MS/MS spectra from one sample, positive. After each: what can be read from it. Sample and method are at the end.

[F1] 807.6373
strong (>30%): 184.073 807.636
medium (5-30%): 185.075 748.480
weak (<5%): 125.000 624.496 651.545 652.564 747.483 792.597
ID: Tentatively the lipid SM 42:5;O2 (C47H87N2O6P, [M+H]+). This ion alone may not settle the call. It comes off at 6.6 min.
Peak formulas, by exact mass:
  m/z 807.636 C47H88N2O6P+ precursor
  m/z 184.073 C5H15NO4P+

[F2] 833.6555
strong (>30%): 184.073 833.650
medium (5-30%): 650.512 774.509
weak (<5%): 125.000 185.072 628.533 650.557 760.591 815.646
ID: Tentatively the lipid SM 44:6;O2 (C49H89N2O6P, [M+H]+). It comes off at 6.6 min.
Peak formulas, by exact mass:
  m/z 833.650 C49H90N2O6P+ precursor
  m/z 650.512 C38H71N2O4P+•
  m/z 184.073 C5H15NO4P+

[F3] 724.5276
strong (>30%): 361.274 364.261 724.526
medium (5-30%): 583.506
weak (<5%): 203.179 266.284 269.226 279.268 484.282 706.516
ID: Tentatively the lipid PE O-36:5 (C41H74NO7P, [M+H]+). It comes off at 6.6 min.
Peak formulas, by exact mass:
  m/z 724.526 C41H75NO7P+ precursor
  m/z 706.516 C41H73NO6P+ loss of H2O
  m/z 583.506 C39H67O3+ loss of C2H8NO4P
  m/z 484.282 C25H43NO6P+
  m/z 364.261 C18H39NO4P+
  m/z 361.274 C23H37O3+
  m/z 279.268 C19H35O+
  m/z 266.284 C18H36N+
  m/z 203.179 C15H23+

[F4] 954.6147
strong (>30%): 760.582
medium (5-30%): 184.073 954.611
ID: Best ion formula, uncertain: C53H90NNaO10P+. This ion alone may not settle the call. It comes off at 6.7 min.

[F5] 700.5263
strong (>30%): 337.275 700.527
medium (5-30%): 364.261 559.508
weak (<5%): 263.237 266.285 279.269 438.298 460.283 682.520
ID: Tentatively the lipid PE O-34:3 (C39H74NO7P, [M+H]+). It comes off at 6.7 min.
Peak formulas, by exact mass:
  m/z 700.527 C39H75NO7P+ precursor
  m/z 559.508 C37H67O3+ loss of C2H8NO4P
  m/z 460.283 C23H43NO6P+
  m/z 364.261 C18H39NO4P+
  m/z 337.275 C21H37O3+

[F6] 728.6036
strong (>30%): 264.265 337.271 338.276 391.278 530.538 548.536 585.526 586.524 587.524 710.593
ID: C42H82NO8+; most likely C42H81NO8 as [M+H]+. No structure assigned. It comes off at 6.8 min.

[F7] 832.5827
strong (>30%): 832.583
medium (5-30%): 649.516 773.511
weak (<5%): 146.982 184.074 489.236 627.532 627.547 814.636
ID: C46H84NNaO8P+; most likely C46H84NO8P as [M+Na]+. No structure assigned. Class: Glycerophospholipids. It comes off at 6.8 min.
Peak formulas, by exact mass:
  m/z 832.583 C46H84NNaO8P+ precursor
  m/z 773.511 C43H75NaO8P+ loss of C3H9N
  m/z 146.982 C2H5NaO4P+

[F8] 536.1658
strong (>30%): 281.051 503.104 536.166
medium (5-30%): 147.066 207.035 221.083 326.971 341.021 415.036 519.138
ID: Reads as siloxane background ion. It comes off at 6.9 min.

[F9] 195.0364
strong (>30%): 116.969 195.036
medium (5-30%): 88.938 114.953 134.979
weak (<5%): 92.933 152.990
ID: Reads as inorganic or metal-containing ion. It comes off at 7.0 min.

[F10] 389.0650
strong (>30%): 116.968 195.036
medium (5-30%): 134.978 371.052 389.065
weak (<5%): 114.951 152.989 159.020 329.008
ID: Possibly a dimer of the ion at 195.036. It comes off at 7.0 min.

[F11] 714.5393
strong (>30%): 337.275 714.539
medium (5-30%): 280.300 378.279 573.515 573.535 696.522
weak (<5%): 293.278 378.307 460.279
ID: Best ion formula, uncertain: C40H77NO7P+. It comes off at 7.0 min.
Peak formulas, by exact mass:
  m/z 714.539 C40H77NO7P+ precursor
  m/z 573.535 C35H74O3P+ loss of C5H3NO4
  m/z 337.275 C21H37O3+
  m/z 280.300 C19H38N+

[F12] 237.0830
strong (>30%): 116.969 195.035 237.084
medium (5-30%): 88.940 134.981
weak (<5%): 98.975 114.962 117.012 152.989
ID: Likely calcium adduct ion: CaC8H21O3S+. It comes off at 7.0 min.

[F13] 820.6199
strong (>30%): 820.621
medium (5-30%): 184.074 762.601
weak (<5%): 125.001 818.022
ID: Likely the lipid PC O-40:6 (C48H86NO7P, [M+H]+). It comes off at 7.1 min.
Peak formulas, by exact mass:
  m/z 820.621 C48H87NO7P+ precursor
  m/z 184.074 C5H15NO4P+

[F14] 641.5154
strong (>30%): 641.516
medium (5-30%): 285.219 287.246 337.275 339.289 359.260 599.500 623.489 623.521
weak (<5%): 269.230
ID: Best ion formula, uncertain: C41H69O5+. It comes off at 7.3 min.

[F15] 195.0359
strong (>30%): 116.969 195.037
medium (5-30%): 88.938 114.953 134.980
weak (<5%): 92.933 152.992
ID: Reads as inorganic or metal-containing ion. It comes off at 7.5 min.

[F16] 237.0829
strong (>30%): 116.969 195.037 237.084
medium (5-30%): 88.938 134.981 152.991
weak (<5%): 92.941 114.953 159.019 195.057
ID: Likely calcium adduct ion: CaC8H21O3S+. It comes off at 7.5 min.

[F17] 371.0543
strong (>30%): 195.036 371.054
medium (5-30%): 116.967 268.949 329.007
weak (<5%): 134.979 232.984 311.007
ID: Reads as metal adduct ion. It comes off at 7.6 min.

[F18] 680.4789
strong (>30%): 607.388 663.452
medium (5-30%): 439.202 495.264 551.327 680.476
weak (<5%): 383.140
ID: Likely Tris(2,4-di-tert-butylphenyl)phosphate, CC(C)(C)c1ccc(OP(=O)(Oc2ccc(C(C)(C)C)cc2C(C)(C)C)Oc2ccc(C(C)(C)C)cc2C(C)(C)C)c(C(C)(C)C)c1 (C42H63O4P, [M+NH4]+). Class: Organic phosphoric acids and derivatives. It comes off at 7.6 min.
Peak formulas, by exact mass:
  m/z 680.476 C42H67NO4P+ precursor
  m/z 663.452 C42H64O4P+ loss of NH3
  m/z 551.327 C34H48O4P+ loss of C8H19N
  m/z 495.264 C30H40O4P+ loss of C12H27N
  m/z 439.202 C26H32O4P+
Structure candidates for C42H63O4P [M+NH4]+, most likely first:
  Tris(2,4-di-tert-butylphenyl)phosphate, CC(C)(C)c1ccc(OP(=O)(Oc2ccc(C(C)(C)C)cc2C(C)(C)C)Oc2ccc(C(C)(C)C)cc2C(C)(C)C)c(C(C)(C)C)c1: 73%
  tris(3,5-ditert-butylphenyl) phosphate, CC(C)(C)c1cc(OP(=O)(Oc2cc(C(C)(C)C)cc(C(C)(C)C)c2)Oc2cc(C(C)(C)C)cc(C(C)(C)C)c2)cc(C(C)(C)C)c1: 4%
  something else: 23%

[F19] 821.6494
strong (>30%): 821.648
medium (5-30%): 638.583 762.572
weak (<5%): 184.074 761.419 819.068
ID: The ion is C46H91N2NaO6P+. A better scan would help confirm this. It comes off at 7.6 min.

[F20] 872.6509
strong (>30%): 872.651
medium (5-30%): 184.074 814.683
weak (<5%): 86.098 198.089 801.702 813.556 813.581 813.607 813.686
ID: Best ion formula, uncertain: C50H92NNaO7P+. It comes off at 7.6 min.

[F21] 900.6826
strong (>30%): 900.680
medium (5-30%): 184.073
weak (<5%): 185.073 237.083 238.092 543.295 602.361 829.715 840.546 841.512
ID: C54H95NO7P+; most likely C54H94NO7P as [M+H]+. No structure assigned. A better scan would help confirm this. It comes off at 7.6 min.
Peak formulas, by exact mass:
  m/z 900.680 C54H95NO7P+ precursor
  m/z 602.361 C34H53NO6P+
  m/z 184.073 C5H15NO4P+

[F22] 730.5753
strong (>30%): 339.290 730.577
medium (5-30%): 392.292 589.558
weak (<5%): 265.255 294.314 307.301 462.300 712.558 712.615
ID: Tentatively the lipid PE O-36:2 (C41H80NO7P, [M+H]+). It comes off at 7.7 min.
Peak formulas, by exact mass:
  m/z 730.577 C41H81NO7P+ precursor
  m/z 589.558 C39H73O3+ loss of C2H8NO4P
  m/z 392.292 C20H43NO4P+
  m/z 339.290 C21H39O3+

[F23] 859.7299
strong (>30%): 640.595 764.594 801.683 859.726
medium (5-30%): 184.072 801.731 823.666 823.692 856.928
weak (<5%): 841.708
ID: Best ion formula, uncertain: C49H100N2O7P+. A better scan would help confirm this. It comes off at 8.0 min.
Peak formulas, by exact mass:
  m/z 859.726 C49H100N2O7P+ precursor
  m/z 801.683 C46H94N2O6P+ loss of C3H6O

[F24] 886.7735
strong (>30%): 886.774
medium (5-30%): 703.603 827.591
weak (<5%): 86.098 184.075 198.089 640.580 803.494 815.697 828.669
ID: Best ion formula, uncertain: C56H102NO6+. What was isolated is the M+2 isotope of that ion. It comes off at 8.0 min.

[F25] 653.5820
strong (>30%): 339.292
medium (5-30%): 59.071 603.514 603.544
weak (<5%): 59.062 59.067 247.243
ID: Best ion formula, uncertain: C42H78NaO3+. This ion alone may not settle the call. It comes off at 8.0 min.

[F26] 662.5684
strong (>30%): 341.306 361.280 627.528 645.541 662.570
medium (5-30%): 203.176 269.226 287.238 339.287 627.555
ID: The ion is C41H76NO5+. A better scan would help confirm this. It comes off at 8.0 min.

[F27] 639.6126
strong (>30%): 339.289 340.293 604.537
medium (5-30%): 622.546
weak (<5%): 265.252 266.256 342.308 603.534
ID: Best ion formula, uncertain: C40H80NO4+. What was isolated is the M+1 isotope of that ion. It comes off at 8.1 min.

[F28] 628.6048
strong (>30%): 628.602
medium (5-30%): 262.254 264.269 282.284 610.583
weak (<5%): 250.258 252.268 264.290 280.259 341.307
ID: Best ion formula, uncertain: C42H78NO2+. A better scan would help confirm this. It comes off at 8.1 min.
Peak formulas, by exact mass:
  m/z 628.602 C42H78NO2+ precursor
  m/z 341.307 C24H39N+•
  m/z 264.269 C18H34N+
  m/z 262.254 C18H32N+
  m/z 252.268 C17H34N+

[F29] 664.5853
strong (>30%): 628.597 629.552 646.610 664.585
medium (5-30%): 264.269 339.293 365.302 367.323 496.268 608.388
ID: C41H78NO5+; most likely C41H74O5 as [M+NH4]+. No structure assigned. Class: Glycerolipids. A better scan would help confirm this. It comes off at 8.2 min.
Peak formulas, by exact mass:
  m/z 664.585 C41H78NO5+ precursor
  m/z 629.552 C41H73O4+ loss of H2O + NH3
  m/z 367.323 C23H43O3+
  m/z 339.293 C24H37N+•
  m/z 264.269 C18H34N+

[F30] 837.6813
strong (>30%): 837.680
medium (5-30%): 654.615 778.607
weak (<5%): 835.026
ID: C47H95N2NaO6P+; most likely C47H95N2O6P as [M+Na]+. No structure assigned. It comes off at 8.2 min.
Peak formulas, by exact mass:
  m/z 837.680 C47H95N2NaO6P+ precursor
  m/z 778.607 C44H86NNaO6P+ loss of C3H9N

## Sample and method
Source given for the study: Homo sapiens/Rattus norvegicus
Method: QTOF positive mode
Data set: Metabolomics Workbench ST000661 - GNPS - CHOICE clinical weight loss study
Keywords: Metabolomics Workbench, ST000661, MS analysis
